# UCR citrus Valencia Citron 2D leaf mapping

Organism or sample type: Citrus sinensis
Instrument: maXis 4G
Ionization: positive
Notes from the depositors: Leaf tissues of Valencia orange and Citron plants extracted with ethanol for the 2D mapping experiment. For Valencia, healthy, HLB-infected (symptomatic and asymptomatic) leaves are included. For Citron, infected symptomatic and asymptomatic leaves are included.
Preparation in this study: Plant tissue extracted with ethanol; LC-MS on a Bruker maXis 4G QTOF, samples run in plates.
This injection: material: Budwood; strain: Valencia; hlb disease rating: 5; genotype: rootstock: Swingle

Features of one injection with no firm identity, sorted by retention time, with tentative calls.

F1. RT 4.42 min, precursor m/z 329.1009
329.0999 ... 100 <precursor>
314.0764 ... 27
296.0687 ... 18
268.0719 ... 18
327.1616 ... 14
297.1093 ... 8
297.0723 ... 8
269.0719 ... 5
115.0900 ... 4
285.1187 ... 4
133.0616 ... 4
189.0880 ... 3 <C12H13O2+ (loss of C6H4O4)>
240.0614 ... 3
267.1237 ... 3
150.0638 ... 3
189.1102 ... 3
268.9607 ... 3
251.2223 ... 3
151.1136 ... 2
177.1677 ... 2
185.0658 ... 2
239.0643 ... 2
232.9905 ... 2
201.0945 ... 2
284.1100 ... 2
289.0753 ... 2
149.0565 ... 2
235.9735 ... 2
Which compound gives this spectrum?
C18H17O6+; most likely C18H16O6 as [M+H]+. No structure assigned.

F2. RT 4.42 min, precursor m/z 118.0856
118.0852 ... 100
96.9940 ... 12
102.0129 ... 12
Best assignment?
The ion is C5H12NO2+. A better scan would help confirm this.

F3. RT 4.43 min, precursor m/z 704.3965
704.3987 ... 100 <precursor>
686.3893 ... 17 <C34H52N7O8+ (loss of H2O)>
306.1446 ... 15
221.1282 ... 10 <C12H17N2O2+>
185.0916 ... 8 <C8H13N2O3+>
591.3188 ... 8
249.1241 ... 8
573.3013 ... 7
205.0980 ... 7 <C16H13+>
371.6765 ... 6
318.1778 ... 6
687.3899 ... 5
563.3150 ... 5
419.2291 ... 5
256.1266 ... 5
185.1279 ... 4 <C9H17N2O2+>
391.2327 ... 4
175.1058 ... 4 <C7H15N2O3+>
203.1052 ... 4 <C13H15O2+>
238.1205 ... 4 <C16H16NO+>
555.2917 ... 4
268.1629 ... 4 <C13H22N3O3+>
284.1939 ... 4 <C14H26N3O3+>
176.1084 ... 4
676.4023 ... 3 <C33H54N7O8+ (loss of CO)>
377.1810 ... 3
120.0793 ... 3 <C8H10N+>
407.2000 ... 3
What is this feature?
C34H54N7O9+; most likely C34H53N7O9 as [M+H]+. No structure assigned.

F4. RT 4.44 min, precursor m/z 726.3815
726.3799 ... 100 <precursor>
682.3604 ... 10
723.3712 ... 5
371.6734 ... 5
638.3235 ... 4
708.3749 ... 4
664.3457 ... 2
724.3773 ... 2
698.3741 ... 2
683.3708 ... 1 <C33H52N6NaO8+ (loss of HNCO)>
655.3643 ... 1 <C33H52N4NaO8+ (loss of CHN3O)>
709.3784 ... 1
654.3496 ... 1
639.3334 ... 1
724.8802 ... 1
683.3265 ... 1 <C32H48N6NaO9+ (loss of C2H5N)>
430.0933 ... 1
372.1812 ... 1
665.3533 ... 1
541.2778 ... 1
597.3127 ... 1
372.6716 ... 1
340.6511 ... 1
579.3119 ... 1
419.0806 ... 1
162.0660 ... 1 <C8H8N3O+>
699.3978 ... 1
585.3036 ... 1
Identity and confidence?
C34H53N7NaO9+; most likely C34H53N7O9 as [M+Na]+. No structure assigned. Class: Carboxylic acids and derivatives. Another ion of the same compound would help confirm this.

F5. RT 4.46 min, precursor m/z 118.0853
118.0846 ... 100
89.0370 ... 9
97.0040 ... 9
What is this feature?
Best ion formula, uncertain: C5H12NO2+. A better scan would help confirm this.

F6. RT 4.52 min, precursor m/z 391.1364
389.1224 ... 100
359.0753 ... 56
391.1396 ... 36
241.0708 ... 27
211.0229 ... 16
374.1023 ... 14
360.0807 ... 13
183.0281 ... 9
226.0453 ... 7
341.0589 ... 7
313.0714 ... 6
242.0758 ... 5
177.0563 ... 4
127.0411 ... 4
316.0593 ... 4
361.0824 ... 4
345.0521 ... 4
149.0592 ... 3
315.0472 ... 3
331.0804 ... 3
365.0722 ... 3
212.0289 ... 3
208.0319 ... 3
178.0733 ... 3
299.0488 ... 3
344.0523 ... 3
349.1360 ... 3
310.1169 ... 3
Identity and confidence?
C20H23O8+; most likely C20H22O8 as [M+H]+. No structure assigned.

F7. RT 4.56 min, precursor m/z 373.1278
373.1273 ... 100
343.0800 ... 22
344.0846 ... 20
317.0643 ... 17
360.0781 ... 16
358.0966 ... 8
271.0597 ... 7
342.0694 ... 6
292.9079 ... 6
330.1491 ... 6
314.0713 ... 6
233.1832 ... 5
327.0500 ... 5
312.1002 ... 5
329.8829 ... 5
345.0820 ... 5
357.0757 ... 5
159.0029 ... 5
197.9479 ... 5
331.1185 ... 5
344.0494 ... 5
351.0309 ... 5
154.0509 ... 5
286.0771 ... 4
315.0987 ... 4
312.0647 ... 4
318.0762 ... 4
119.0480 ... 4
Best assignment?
The ion is C20H21O7+. A better scan would help confirm this.

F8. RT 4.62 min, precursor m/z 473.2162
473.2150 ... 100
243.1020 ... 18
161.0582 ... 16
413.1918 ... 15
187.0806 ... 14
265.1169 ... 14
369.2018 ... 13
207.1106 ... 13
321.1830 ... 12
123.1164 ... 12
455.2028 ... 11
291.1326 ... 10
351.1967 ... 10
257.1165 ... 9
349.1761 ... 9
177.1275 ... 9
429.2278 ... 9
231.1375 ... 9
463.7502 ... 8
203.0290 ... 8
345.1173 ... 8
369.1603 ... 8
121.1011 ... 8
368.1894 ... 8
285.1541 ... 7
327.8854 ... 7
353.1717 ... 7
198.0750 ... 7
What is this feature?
Best ion formula, uncertain: C26H33O8+. A better scan would help confirm this.
